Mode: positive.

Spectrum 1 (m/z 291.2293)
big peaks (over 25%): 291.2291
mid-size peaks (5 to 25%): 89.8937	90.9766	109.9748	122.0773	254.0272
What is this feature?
Composition C17H32NaO2+; not identified further. Another ion of the same compound would help confirm this. RT 339 s.

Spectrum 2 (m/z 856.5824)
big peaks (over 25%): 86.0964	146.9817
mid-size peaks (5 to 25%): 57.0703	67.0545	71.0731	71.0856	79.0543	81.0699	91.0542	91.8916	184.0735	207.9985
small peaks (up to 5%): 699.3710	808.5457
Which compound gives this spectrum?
Probably PC 40:6, C48H84NO8P, as [M+Na]+. RT 415 s.
Assigned peaks: 57.0703 C4H9+; 67.0545 C5H7+; 71.0856 C5H11+; 79.0543 C6H7+; 81.0699 C6H9+; 86.0964 C5H12N+; 91.0542 C7H7+; 146.9817 C2H5NaO4P+; 207.9985 C3H8NNaO6P+

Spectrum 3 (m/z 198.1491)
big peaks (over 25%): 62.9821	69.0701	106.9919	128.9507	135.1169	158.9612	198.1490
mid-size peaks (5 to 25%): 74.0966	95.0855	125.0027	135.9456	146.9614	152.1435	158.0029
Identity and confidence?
Tentative composition C11H20NO2+. A better scan would help confirm this. Some main peaks are unassigned, so the spectrum may be mixed. RT 195 s.

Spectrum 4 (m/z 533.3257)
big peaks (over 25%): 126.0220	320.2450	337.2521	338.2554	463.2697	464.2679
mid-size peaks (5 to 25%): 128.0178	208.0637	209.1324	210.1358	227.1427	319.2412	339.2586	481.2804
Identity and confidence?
Tentative composition C26H49N2O7S+. RT 218 s.
Assigned peaks: 126.0220 C2H8NO3S+; 208.0637 C7H14NO4S+; 210.1358 C11H18N2O2+•; 227.1427 C16H19O+; 320.2450 C19H32N2O2+•; 338.2554 C19H34N2O3+•; 464.2679 C22H42NO7S+

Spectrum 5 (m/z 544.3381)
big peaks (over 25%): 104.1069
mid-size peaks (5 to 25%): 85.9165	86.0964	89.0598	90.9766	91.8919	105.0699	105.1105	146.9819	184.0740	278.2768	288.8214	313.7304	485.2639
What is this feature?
Tentatively the lipid LPC 18:1 (C26H52NO7P, [M+Na]+). RT 325 s.
Assigned peaks: 86.0964 C5H12N+; 104.1069 C5H14NO+; 105.0699 C8H9+; 146.9819 C2H5NaO4P+; 485.2639 C23H43NaO7P+

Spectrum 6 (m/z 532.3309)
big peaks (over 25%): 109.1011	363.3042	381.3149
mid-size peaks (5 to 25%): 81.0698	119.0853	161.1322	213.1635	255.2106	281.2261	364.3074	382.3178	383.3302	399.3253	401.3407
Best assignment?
Low-mass fragments fit 161.1322 C12H17+, 119.0853 C9H11+, 109.1011 C8H13+, 81.0698 C6H9+. RT 271 s.

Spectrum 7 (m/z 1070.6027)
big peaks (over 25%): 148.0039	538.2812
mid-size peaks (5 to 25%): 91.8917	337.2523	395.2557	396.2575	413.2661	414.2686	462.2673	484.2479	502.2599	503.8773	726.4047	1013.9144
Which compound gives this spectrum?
Tentative composition C52H93N3NaO14S2+. Another ion of the same compound would help confirm this. RT 220 s.
Assigned peaks: 148.0039 C2H7NNaO3S+

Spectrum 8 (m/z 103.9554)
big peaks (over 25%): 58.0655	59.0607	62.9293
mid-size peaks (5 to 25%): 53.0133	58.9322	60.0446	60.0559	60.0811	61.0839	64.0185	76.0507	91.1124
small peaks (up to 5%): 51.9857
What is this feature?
Not annotated. RT 413 s.

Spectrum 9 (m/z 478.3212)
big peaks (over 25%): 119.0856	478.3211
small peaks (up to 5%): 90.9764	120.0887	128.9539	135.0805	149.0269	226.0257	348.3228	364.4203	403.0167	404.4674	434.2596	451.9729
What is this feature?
Tentative composition C33H40N3+. A better scan would help confirm this. RT 335 s.
Assigned peaks: 119.0856 C9H11+; 434.2596 C30H32N3+; 478.3211 C33H40N3+ precursor

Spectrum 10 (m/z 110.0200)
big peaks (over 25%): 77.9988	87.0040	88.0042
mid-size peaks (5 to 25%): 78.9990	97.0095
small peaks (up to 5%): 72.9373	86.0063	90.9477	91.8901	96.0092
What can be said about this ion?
Probably not a sample metabolite as such: magnesium adduct ion, MgC2H4N3O+. RT 361 s.

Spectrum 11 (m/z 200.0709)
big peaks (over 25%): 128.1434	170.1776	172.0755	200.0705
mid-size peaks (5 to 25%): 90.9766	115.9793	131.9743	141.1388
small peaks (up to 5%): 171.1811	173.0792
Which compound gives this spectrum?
Mass differences fit CO to 172.0755. RT 401 s.

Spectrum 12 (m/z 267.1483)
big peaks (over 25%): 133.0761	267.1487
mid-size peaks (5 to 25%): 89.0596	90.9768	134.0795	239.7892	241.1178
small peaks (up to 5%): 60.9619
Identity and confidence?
Low-mass fragments fit 133.0761 C8H9N2+, 89.0596 C4H9O2+. Ranked ion formulas (unconfirmed): C9H23N4O3S+ 0.29. RT 189 s.

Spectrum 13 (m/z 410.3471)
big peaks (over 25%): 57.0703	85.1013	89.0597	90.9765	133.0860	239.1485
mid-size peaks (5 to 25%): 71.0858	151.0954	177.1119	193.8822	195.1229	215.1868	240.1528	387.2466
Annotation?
Tentatively 2-[2-[2-[2-(2-undecoxyethoxy)ethoxy]ethoxy]ethoxy]ethanol, CCCCCCCCCCCOCCOCCOCCOCCOCCO or a related isomer (C21H44O6, [M+NH4]+). RT 337 s.
Chance of each structure for C21H44O6 [M+NH4]+: 2-[2-[2-[2-(2-undecoxyethoxy)ethoxy]ethoxy]ethoxy]ethanol, CCCCCCCCCCCOCCOCCOCCOCCOCCO 0.55; CC(C)CCCCCCCCOCCOCCOCCOCCOCCO 0.06; CCCCCCCC(C)CCOCCOCCOCCOCCOCCO 0.05; CCC(C)CCCCCCCOCCOCCOCCOCCOCCO 0.05; not listed 0.29
Assigned peaks: 57.0703 C4H9+; 71.0858 C5H11+; 85.1013 C6H13+; 195.1229 C8H19O5+; 239.1485 C10H23O6+

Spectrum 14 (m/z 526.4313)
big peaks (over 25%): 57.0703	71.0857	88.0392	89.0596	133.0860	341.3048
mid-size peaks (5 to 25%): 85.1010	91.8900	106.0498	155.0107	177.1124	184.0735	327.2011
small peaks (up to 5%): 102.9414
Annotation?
Tentative composition C27H60NO8+. RT 356 s.
Assigned peaks: 57.0703 C4H9+; 71.0857 C5H11+; 85.1010 C6H13+; 327.2011 C14H31O8+

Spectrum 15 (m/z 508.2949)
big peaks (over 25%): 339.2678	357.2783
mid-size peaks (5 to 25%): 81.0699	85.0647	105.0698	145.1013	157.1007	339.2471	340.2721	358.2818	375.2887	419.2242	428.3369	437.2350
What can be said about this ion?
Low-mass fragments fit 157.1007 C12H13+, 145.1013 C11H13+, 105.0698 C8H9+, 85.0647 C5H9O+, 81.0699 C6H9+. RT 199 s.

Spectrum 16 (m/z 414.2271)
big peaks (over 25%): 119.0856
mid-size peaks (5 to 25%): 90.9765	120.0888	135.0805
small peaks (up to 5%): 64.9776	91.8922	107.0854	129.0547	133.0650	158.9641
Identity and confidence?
Likely formula C24H28O5 ([M+NH4]+, ion C24H32NO5+). RT 338 s.
Assigned peaks: 119.0856 C9H11+; 135.0805 C9H11O+

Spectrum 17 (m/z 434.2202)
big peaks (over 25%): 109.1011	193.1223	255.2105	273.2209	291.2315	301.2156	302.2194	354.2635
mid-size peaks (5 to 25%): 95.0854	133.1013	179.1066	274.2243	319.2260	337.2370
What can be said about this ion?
Tentative composition C20H36NO7S+. RT 237 s.
Assigned peaks: 95.0854 C7H11+; 109.1011 C8H13+; 133.1013 C10H13+; 179.1066 C11H15O2+; 193.1223 C12H17O2+; 255.2105 C19H27+; 273.2209 C19H29O+; 291.2315 C19H31O2+; 337.2370 C20H33O4+; 354.2635 C20H36NO4+

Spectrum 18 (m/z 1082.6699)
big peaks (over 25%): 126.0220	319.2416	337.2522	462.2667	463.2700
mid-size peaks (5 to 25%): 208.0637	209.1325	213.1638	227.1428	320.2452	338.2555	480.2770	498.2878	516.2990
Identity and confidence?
No annotation. RT 219 s.

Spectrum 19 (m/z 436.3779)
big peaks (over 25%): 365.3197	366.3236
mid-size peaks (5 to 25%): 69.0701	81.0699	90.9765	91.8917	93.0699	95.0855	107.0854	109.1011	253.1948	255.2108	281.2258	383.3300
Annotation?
Likely formula C27H46O3 ([M+NH4]+, ion C27H50NO3+). Likely class: Steroids and steroid derivatives. RT 269 s.
Chance of each structure for C27H46O3 [M+NH4]+: CC(C)=CCCC(C)C1CCC2C3C(O)CC4CC(O)CCC4(C)C3CC(O)C12C 0.28; not listed 0.72
Assigned peaks: 69.0701 C5H9+; 81.0699 C6H9+; 93.0699 C7H9+; 95.0855 C7H11+; 107.0854 C8H11+; 109.1011 C8H13+; 365.3197 C27H41+; 383.3300 C27H43O+

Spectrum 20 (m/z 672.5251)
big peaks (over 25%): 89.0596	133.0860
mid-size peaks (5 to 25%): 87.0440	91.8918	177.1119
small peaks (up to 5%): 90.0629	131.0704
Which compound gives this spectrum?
Likely formula C34H70O11 ([M+NH4]+, ion C34H74NO11+). Likely class: Organooxygen compounds. RT 387 s.
Chance of each structure for C34H70O11 [M+NH4]+: CCCCCCCCCCCCCCOCCOCCOCCOCCOCCOCCOCCOCCOCCOCCO 0.28; CCCCCCCCCCCCC(C)OCCOCCOCCOCCOCCOCCOCCOCCOCCOCCO (in silico) 0.05; not listed 0.67
Assigned peaks: 87.0440 C4H7O2+; 89.0596 C4H9O2+; 133.0860 C6H13O3+; 177.1119 C8H17O4+

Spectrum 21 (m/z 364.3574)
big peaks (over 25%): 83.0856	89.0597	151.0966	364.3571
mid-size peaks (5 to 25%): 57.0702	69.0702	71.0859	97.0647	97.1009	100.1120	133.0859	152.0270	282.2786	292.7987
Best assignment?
Composition C24H46NO+; not identified further. A better scan would help confirm this. RT 451 s.

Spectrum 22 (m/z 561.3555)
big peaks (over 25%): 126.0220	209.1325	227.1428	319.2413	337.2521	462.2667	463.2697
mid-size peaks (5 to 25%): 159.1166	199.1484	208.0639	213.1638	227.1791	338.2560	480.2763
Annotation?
Likely formula C28H49NO7S ([M+NH4]+, ion C28H53N2O7S+). RT 219 s.
Assigned peaks: 126.0220 C2H8NO3S+; 159.1166 C12H15+; 199.1484 C15H19+; 208.0639 C7H14NO4S+; 213.1638 C16H21+; 227.1428 C16H19O+; 227.1791 C17H23+; 319.2413 C16H35N2O2S+; 337.2521 C16H37N2O3S+; 462.2667 C26H40NO4S+; 480.2763 C26H42NO5S+

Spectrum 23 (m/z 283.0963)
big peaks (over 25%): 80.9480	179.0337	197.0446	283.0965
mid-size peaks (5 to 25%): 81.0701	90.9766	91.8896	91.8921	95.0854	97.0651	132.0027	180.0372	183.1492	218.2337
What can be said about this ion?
Likely formula C17H14O4 ([M+H]+, ion C17H15O4+). RT 261 s.

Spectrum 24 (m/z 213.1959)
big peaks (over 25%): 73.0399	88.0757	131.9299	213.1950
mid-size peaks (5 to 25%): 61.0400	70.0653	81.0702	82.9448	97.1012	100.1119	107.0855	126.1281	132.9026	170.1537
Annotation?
Likely formula C12H24N2O ([M+H]+, ion C12H25N2O+). A better scan would help confirm this. RT 270 s.
Assigned peaks: 70.0653 C4H8N+; 73.0399 C2H5N2O+; 81.0702 C6H9+; 88.0757 C4H10NO+; 97.1012 C7H13+; 100.1119 C6H14N+; 107.0855 C8H11+; 126.1281 C8H16N+; 170.1537 C10H20NO+; 213.1950 C12H25N2O+ precursor

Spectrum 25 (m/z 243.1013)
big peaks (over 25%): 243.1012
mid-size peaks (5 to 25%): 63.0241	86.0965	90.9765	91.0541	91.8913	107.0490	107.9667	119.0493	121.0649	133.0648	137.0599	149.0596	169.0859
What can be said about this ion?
Low-mass fragments fit 137.0599 C8H9O2+, 121.0649 C8H9O+, 107.0490 C7H7O+, 91.0541 C7H7+, 86.0965 C5H12N+. Often a marker: 91.0541 (benzyl or tropylium), 86.0965 (leucine or isoleucine immonium); isomers are possible. RT 211 s.

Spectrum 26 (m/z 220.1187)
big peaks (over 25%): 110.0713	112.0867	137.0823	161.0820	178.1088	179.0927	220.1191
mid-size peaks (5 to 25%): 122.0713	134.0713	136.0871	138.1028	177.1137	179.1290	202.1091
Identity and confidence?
Tentative composition C10H14N5O+. RT 456 s.
Assigned peaks: 110.0713 C5H8N3+; 112.0867 C5H10N3+; 122.0713 C6H8N3+; 134.0713 C7H8N3+; 136.0871 C7H10N3+; 137.0823 C6H9N4+; 138.1028 C7H12N3+; 161.0820 C8H9N4+; 178.1088 C8H12N5+; 179.0927 C8H11N4O+; 202.1091 C10H12N5+; 220.1191 C10H14N5O+ precursor

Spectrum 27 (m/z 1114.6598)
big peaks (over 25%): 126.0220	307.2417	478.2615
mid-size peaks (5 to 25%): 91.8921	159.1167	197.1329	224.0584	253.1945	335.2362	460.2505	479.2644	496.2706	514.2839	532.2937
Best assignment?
Low-mass fragments fit 159.1167 C12H15+. RT 206 s.

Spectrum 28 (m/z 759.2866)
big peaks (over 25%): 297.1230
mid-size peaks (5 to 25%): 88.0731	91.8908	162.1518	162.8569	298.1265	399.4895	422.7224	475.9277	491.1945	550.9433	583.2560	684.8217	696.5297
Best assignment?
Likely formula C39H42N4O12 ([M+H]+, ion C39H43N4O12+). Likely class: Tetrapyrroles and derivatives. A better scan would help confirm this. RT 234 s.
Assigned peaks: 297.1230 C17H17N2O3+; 583.2560 C33H35N4O6+

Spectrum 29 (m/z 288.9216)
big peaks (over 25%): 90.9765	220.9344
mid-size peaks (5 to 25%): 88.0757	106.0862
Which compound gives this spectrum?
Reads as inorganic or metal-containing ion. RT 287 s.

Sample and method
Species: Mus sp.
Instrument: Q Exactive
Material: small intestine lumen contents
Study: Mice GI lumen contents
Keywords: Metabolomics, Mice, Mice GI contents
